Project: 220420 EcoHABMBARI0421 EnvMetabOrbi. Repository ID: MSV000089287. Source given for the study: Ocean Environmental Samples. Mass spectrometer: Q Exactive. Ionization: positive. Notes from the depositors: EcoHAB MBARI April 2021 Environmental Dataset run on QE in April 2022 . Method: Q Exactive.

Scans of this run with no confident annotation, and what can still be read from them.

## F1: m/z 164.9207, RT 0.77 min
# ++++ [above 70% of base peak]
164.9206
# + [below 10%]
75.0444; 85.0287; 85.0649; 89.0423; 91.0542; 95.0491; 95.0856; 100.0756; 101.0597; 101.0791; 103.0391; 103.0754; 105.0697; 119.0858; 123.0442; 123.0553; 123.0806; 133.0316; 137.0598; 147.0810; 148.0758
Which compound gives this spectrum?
No annotation.

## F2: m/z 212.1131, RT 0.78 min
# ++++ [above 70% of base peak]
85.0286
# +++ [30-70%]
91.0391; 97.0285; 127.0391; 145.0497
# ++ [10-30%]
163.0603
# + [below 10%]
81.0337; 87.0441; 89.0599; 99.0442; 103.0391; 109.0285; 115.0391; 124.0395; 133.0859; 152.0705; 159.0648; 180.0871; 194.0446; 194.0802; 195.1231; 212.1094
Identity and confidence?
[M+NH4]+ of C7H14O6; a weak lead is Methyl beta-galactoside, COC1OC(CO)C(O)C(O)C1O or something close to it. Class: Organooxygen compounds.
Chance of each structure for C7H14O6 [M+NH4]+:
  Methyl beta-galactoside, COC1OC(CO)C(O)C(O)C1O 51%
  1-(5-hydroxy-4-methoxy-1,3-dioxan-2-yl)ethane-1,2-diol, COC1OC(C(O)CO)OCC1O 11%
  not listed 38%
Peak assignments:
  85.0286 C4H5O2+ (C3H13NO4 lost)
  89.0599 C4H9O2+ (C3H9NO4 lost)
  91.0391 C3H7O3+ (C4H11NO3 lost)
  97.0285 C5H5O2+ (C2H13NO4 lost)
  99.0442 C5H7O2+ (C2H11NO4 lost)
  109.0285 C6H5O2+ (CH13NO4 lost)
  127.0391 C6H7O3+ (CH11NO3 lost)
  145.0497 C6H9O4+ (CH9NO2 lost)
  163.0603 C6H11O5+ (CH7NO lost)

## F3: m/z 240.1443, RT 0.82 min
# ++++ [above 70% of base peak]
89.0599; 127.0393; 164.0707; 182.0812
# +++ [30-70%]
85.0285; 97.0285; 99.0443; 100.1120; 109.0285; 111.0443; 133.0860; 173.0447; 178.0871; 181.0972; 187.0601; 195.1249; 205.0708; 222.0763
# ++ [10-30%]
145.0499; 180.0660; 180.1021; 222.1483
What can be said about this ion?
Ion formula probably C9H22NO6+. This spectrum alone may not be enough to confirm it.
